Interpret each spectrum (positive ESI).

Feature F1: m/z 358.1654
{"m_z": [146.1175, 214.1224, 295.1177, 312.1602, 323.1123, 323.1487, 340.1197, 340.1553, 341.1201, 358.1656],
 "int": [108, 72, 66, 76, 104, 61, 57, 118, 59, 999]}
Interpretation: Ion formula C20H24NO5+; adduct and structure open. Retention time: 4.3 min.

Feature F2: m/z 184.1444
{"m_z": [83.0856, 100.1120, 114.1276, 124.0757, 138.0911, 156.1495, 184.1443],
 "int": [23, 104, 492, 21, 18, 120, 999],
 "label": ["C6H11+", "C6H14N+ (C3H4N2O lost)", "C7H16N+ (C2H2N2O lost)", "C7H10NO+ (C2H8N2 lost)", "", "C8H18N3+ (CO lost)", "precursor"]}
Interpretation: Ion C9H18N3O+, likely [M+H]+ of C9H17N3O; structure open. Retention time: 4.3 min.
Ranked candidates for C9H17N3O [M+H]+: CCCCCC1C(=O)N=C(N)N1C (in silico) (0.16); not listed (0.84)

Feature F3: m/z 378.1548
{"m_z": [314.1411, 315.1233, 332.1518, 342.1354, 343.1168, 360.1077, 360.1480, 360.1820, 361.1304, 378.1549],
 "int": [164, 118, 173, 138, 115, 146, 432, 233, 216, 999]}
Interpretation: Ion C19H24NO7+, likely [M+H]+ of C19H23NO7; structure open. Retention time: 4.2 min.

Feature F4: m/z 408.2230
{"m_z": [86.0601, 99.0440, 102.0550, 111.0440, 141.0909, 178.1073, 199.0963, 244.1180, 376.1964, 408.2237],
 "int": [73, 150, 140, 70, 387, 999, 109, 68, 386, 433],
 "label": ["C4H8NO+", "C5H7O2+", "C4H8NO2+", "C6H7O2+", "C8H13O2+", "C7H16NO4+", "C10H15O4+", "C11H18NO5+", "C17H30NO8+ (CH4O lost)", "precursor"]}
Interpretation: Tentative composition C18H34NO9+. Retention time: 4.3 min.

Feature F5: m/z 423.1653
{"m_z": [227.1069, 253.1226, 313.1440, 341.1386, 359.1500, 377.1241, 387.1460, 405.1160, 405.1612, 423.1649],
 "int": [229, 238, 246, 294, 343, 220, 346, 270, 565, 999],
 "label": ["C15H15O2+", "C17H17O2+", "C19H21O4+", "C20H21O5+ (CH6O4 lost)", "", "", "", "", "", "precursor"]}
Interpretation: Tentative composition C21H27O9+. Retention time: 4.3 min.

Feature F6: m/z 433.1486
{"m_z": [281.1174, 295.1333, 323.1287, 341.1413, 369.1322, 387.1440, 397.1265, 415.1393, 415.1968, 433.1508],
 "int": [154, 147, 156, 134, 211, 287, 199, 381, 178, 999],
 "label": ["C18H17O3+", "C19H19O3+", "", "", "C21H21O6+ (CH2O2 + H2O lost)", "C21H23O7+ (CH2O2 lost)", "", "C22H23O8+ (H2O lost)", "", "precursor"]}
Interpretation: Tentative composition C22H25O9+. Possibly formed in the source. Retention time: 4.3 min.

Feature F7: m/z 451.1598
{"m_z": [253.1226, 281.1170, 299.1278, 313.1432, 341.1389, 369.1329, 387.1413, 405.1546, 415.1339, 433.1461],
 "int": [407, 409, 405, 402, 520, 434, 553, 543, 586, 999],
 "label": ["C17H17O2+", "C18H17O3+", "C18H19O4+", "C19H21O4+", "C20H21O5+", "C21H21O6+ (CH6O4 lost)", "", "C21H25O8+ (CH2O2 lost)", "", ""]}
Interpretation: Tentative composition C22H27O10+. Retention time: 4.4 min.

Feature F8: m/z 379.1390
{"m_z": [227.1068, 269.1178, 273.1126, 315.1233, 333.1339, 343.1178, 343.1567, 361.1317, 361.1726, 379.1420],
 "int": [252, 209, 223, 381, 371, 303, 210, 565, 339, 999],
 "label": ["C15H15O2+", "C17H17O3+", "C16H17O4+", "C18H19O5+ (CH2O2 + H2O lost)", "C18H21O6+ (CH2O2 lost)", "C19H19O6+ (2 H2O lost)", "", "", "", "precursor"]}
Interpretation: Ion formula C19H23O8+; adduct and structure open. Retention time: 4.2 min.

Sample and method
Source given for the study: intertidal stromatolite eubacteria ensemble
Instrument: Q Exactive
Study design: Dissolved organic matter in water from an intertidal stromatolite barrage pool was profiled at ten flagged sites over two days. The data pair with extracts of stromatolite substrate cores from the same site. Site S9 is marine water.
Material: pool water (dissolved organic matter)
Setting: stromatolite barrage pool
Site: S1
Method: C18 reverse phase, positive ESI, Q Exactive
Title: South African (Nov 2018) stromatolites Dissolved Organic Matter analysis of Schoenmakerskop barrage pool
